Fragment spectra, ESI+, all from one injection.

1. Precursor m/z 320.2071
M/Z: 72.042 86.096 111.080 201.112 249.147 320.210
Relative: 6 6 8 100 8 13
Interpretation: Ion formula probably C15H30NO6+. This ion alone may not settle the call. RT = 2.1 min.
Annotated peaks: 320.210: precursor | 201.112: C10H17O4+ (loss of C5H13NO2) | 111.080: C7H11O+

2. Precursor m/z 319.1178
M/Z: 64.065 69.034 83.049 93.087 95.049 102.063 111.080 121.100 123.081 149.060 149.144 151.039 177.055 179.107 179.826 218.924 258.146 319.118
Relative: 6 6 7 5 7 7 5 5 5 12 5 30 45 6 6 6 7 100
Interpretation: Likely formula C17H18O6 ([M+H]+, ion C17H19O6+). RT = 2.8 min.
Annotated peaks: 319.118: precursor | 179.107: C11H15O2+ (loss of C6H4O4) | 177.055: C10H9O3+ (loss of C7H10O3) | 151.039: C8H7O3+ (loss of C9H12O3) | 149.060: C9H9O2+ (loss of C8H10O4) | 111.080: C7H11O+ | 95.049: C6H7O+ | 83.049: C5H7O+ | 69.034: C4H5O+
Ranked candidates for C17H18O6 [M+H]+: COc1ccc(O)c(C(=O)C(CO)c2ccc(O)c(OC)c2)c1: 0.05 | Erone, COc1cc(C(=O)C(CO)Oc2ccccc2OC)ccc1O: 0.04 | COc1cc(C(=O)C(CO)c2ccc(O)c(OC)c2)ccc1O: 0.04 | none of these: 0.87

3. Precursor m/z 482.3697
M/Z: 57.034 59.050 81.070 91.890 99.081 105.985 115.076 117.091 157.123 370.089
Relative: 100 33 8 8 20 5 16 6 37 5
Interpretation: Likely formula C24H48O8 ([M+NH4]+, ion C24H52NO8+). Class: Organooxygen compounds. RT = 4.7 min.
Annotated peaks: 157.123: C9H17O2+ | 117.091: C6H13O2+ | 115.076: C6H11O2+ | 99.081: C6H11O+ | 81.070: C6H9+ | 59.050: C3H7O+ | 57.034: C3H5O+
Ranked candidates for C24H48O8 [M+NH4]+: C=CCOCC(C)OCC(C)OCC(C)OCC(C)OCC(C)OCC(C)OCC(C)O (in silico): 0.22 | none of these: 0.78

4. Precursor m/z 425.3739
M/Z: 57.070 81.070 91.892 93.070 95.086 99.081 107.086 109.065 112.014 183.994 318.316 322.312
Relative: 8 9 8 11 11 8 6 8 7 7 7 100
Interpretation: [M+H]+ of C25H48N2O3; a weak lead is CCCCCCCCC=CCCCCCCCC(=O)NCCC[N+](C)(C)CC(=O)[O-] or something close to it. Class: Carboxylic acids and derivatives. RT = 5.4 min.
Annotated peaks: 322.312: C21H40NO+ (loss of C4H9NO2) | 318.316: C22H40N+ (loss of C3H9NO3) | 109.065: C7H9O+ | 107.086: C8H11+ | 99.081: C6H11O+ | 95.086: C7H11+ | 93.070: C7H9+ | 81.070: C6H9+ | 57.070: C4H9+
Ranked candidates for C25H48N2O3 [M+H]+: CCCCCCCCC=CCCCCCCCC(=O)NCCC[N+](C)(C)CC(=O)[O-]: 0.58 | none of these: 0.42

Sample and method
Source: Homo sapiens
Acquired on: Q Exactive
Study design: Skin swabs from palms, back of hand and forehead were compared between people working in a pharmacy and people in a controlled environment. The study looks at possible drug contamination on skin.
Run details: material: skin swab
Data set: Pharm vs Control Skin study
